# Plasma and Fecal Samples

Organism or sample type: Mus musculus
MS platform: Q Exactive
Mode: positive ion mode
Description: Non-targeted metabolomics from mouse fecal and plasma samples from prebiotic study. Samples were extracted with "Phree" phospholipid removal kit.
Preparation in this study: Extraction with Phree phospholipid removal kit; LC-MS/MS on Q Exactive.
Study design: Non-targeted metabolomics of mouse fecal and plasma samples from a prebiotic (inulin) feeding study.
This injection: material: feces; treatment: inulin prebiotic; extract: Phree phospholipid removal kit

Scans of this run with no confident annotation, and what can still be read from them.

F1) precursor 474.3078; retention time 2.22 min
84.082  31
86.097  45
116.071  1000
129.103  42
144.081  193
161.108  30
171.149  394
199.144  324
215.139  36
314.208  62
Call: Low-mass fragments fit 144.081 C10H10N+, 116.071 C5H10NO2+.

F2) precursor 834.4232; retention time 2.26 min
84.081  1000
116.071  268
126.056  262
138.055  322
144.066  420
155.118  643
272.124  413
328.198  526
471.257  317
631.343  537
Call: Neutral losses: C8H13NO5 to 631.343. Low-mass fragments fit 144.066 C6H10NO3+, 126.056 C6H8NO2+, 116.071 C5H10NO2+, 84.081 C5H10N+. Commonly read as 84.081 (lysine or pipecolate immonium), though other structures fit.

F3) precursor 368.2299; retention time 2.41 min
86.097  172 (C5H12N+)
110.072  1000 (C5H8N3+)
159.113  666 (C7H15N2O2+)
166.061  565 (C7H8N3O2+)
223.156  157 (C11H19N4O+)
234.124  317 (C12H16N3O2+)
237.135  171 (C11H17N4O2+)
251.151  758 (C12H19N4O2+)
255.145  612 (C11H19N4O3+)
368.227  366 (C17H30N5O4+ (precursor))
Call: Tentatively CCC(C)C(N)C(=O)NC(Cc1cnc[nH]1)C(=O)NC(C(=O)O)C(C)C or a related isomer (C17H29N5O4, [M+H]+). Class: Polypeptides. Confidence 0.50.

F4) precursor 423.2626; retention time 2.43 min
84.081  422 (C5H10N+)
86.097  112 (C5H12N+)
101.108  29
129.103  1000 (C6H13N2O+)
136.076  28
195.088  22
197.165  51 (C11H21N2O+)
242.187  119 (C12H24N3O2+)
310.176  53 (C15H24N3O4+)
423.262  134 (C21H35N4O5+ (precursor))
Call: Tentatively Lys-Leu-Tyr, CC(C)CC(NC(=O)C(N)CCCCN)C(=O)NC(Cc1ccc(O)cc1)C(=O)O or a related isomer (C21H34N4O5, [M+H]+). Class: Polypeptides. Confidence 0.53.
Ranked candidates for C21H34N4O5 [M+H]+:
  Lys-Leu-Tyr, CC(C)CC(NC(=O)C(N)CCCCN)C(=O)NC(Cc1ccc(O)cc1)C(=O)O (24%)
  Lys-Ile-Tyr, CCC(C)C(NC(=O)C(N)CCCCN)C(=O)NC(Cc1ccc(O)cc1)C(=O)O (13%)
  Leu-Lys-Tyr, CC(C)CC(N)C(=O)NC(CCCCN)C(=O)NC(Cc1ccc(O)cc1)C(=O)O (11%)
  other (52%)

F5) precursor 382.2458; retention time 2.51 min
84.081  44 (C5H10N+)
86.097  186 (C5H12N+)
110.072  1000 (C5H8N3+)
138.066  103 (C6H8N3O+)
178.134  295 (C10H16N3+)
206.129  50 (C11H16N3O+)
223.156  840 (C11H19N4O+)
245.186  53 (C12H25N2O3+)
251.150  556 (C12H19N4O2+)
382.245  197 (C18H32N5O4+ (precursor))
Call: Tentatively CCC(C)C(N)C(=O)NC(Cc1cnc[nH]1)C(=O)NC(CC(C)C)C(=O)O or a related isomer (C18H31N5O4, [M+H]+). Class: Polypeptides. Confidence 0.52.
Ranked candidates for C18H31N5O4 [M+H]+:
  CC(C)CC(N)C(=O)NC(Cc1cnc[nH]1)C(=O)NC(CC(C)C)C(=O)O (15%)
  CCC(C)C(NC(=O)C(Cc1cnc[nH]1)NC(=O)C(N)CC(C)C)C(=O)O (9%)
  CCC(C)C(N)C(=O)NC(Cc1cnc[nH]1)C(=O)NC(CC(C)C)C(=O)O (5%)
  CCC(C)C(N)C(=O)NC(Cc1cnc[nH]1)C(=O)NC(C(=O)O)C(C)CC (4%)
  other (67%)

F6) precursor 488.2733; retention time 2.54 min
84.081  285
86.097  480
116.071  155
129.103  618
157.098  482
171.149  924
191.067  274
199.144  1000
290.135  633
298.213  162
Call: Low-mass fragments fit 116.071 C5H10NO2+, 86.097 C5H12N+, 84.081 C5H10N+. Commonly read as 86.097 (leucine or isoleucine immonium), 84.081 (lysine or pipecolate immonium), though other structures fit.

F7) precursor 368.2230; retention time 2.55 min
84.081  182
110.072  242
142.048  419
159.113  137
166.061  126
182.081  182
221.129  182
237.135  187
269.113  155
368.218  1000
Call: Low-mass fragments fit 84.081 C5H10N+. Commonly read as 84.081 (lysine or pipecolate immonium), though other structures fit.

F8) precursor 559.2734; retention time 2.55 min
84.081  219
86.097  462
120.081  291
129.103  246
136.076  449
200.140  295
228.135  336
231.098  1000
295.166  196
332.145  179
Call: Low-mass fragments fit 120.081 C8H10N+, 86.097 C5H12N+, 84.081 C5H10N+. Commonly read as 120.081 (phenylalanine immonium), 86.097 (leucine or isoleucine immonium), 84.081 (lysine or pipecolate immonium), though other structures fit.

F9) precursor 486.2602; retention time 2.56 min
86.097  198 (C5H12N+)
157.134  267 (C8H17N2O+)
185.092  165 (C8H13N2O3+)
185.129  100 (C9H17N2O2+)
187.108  1000 (C8H15N2O3+)
213.087  114 (C9H13N2O4+)
267.098  56 (C12H15N2O5+)
284.125  42 (C12H18N3O5+)
300.155  50 (C13H22N3O5+)
302.135  276 (C12H20N3O6+)
Call: Ion formula probably C26H36N3O6+. Confidence 0.55.

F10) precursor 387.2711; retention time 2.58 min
86.097  182 (C5H12N+)
129.103  104 (C6H13N2O+)
162.055  186 (C9H8NO2+)
175.120  174 (C6H15N4O2+)
208.061  109 (C10H10NO4+)
239.151  226 (C11H19N4O2+)
256.177  86 (C11H22N5O2+)
271.177  114 (C12H23N4O3+)
274.188  784 (C11H24N5O3+)
387.272  1000 (C17H35N6O4+ (precursor))
Call: Ion C17H35N6O4+, likely [M+H]+ of C17H34N6O4; structure open. Class: Polypeptides. Confidence 0.99.
Ranked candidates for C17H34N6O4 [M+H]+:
  Val-Arg-Leu, CC(C)CC(NC(=O)C(CCCN=C(N)N)NC(=O)C(N)C(C)C)C(=O)O (7%)
  Val-Arg-Ile, CCC(C)C(NC(=O)C(CCCN=C(N)N)NC(=O)C(N)C(C)C)C(=O)O (6%)
  other (87%)

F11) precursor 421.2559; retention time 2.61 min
112.087  161 (C5H10N3+)
157.109  118 (C6H13N4O+)
169.134  132 (C9H17N2O+)
211.156  355 (C10H19N4O+)
228.182  99 (C10H22N5O+)
256.177  97 (C11H22N5O2+)
257.161  109 (C11H21N4O3+)
274.188  191 (C11H24N5O3+)
404.230  117 (C20H30N5O4+)
421.256  1000 (C20H33N6O4+ (precursor))
Call: Tentatively Arg-Val-Phe, CC(C)C(NC(=O)C(N)CCCN=C(N)N)C(=O)NC(Cc1ccccc1)C(=O)O or a related isomer (C20H32N6O4, [M+H]+). Confidence 0.64.
Ranked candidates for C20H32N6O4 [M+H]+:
  Arg-Val-Phe, CC(C)C(NC(=O)C(N)CCCN=C(N)N)C(=O)NC(Cc1ccccc1)C(=O)O (64%)
  other (36%)

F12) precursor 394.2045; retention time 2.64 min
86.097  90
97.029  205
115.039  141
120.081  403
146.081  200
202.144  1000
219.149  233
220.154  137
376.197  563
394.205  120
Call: Low-mass fragments fit 146.081 C6H12NO3+, 120.081 C8H10N+, 115.039 C5H7O3+, 97.029 C5H5O2+, 86.097 C5H12N+. Commonly read as 120.081 (phenylalanine immonium), though other structures fit.

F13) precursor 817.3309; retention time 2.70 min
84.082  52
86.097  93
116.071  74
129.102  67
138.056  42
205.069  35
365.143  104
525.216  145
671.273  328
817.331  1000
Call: Neutral losses: C6H10O4 to 671.273. Low-mass fragments fit 138.056 C7H8NO2+, 116.071 C5H10NO2+, 86.097 C5H12N+, 84.082 C5H10N+. Commonly read as 86.097 (leucine or isoleucine immonium), 84.082 (lysine or pipecolate immonium), though other structures fit.

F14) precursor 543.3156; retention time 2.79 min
86.097  993 (C5H12N+)
129.103  309 (C6H13N2O+)
185.165  612 (C10H21N2O+)
203.103  436 (C8H15N2O4+)
213.160  396 (C11H21N2O2+)
217.119  1000 (C9H17N2O4+)
297.108  175 (C13H17N2O6+)
313.151  248 (C13H21N4O5+)
327.203  276
331.161  408 (C13H23N4O6+)
Call: Ion formula probably C24H43N6O8+. Confidence 0.53.

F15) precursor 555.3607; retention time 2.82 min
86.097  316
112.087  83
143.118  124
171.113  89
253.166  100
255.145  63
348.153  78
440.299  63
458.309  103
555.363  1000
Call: Low-mass fragments fit 86.097 C5H12N+. Commonly read as 86.097 (leucine or isoleucine immonium), though other structures fit.
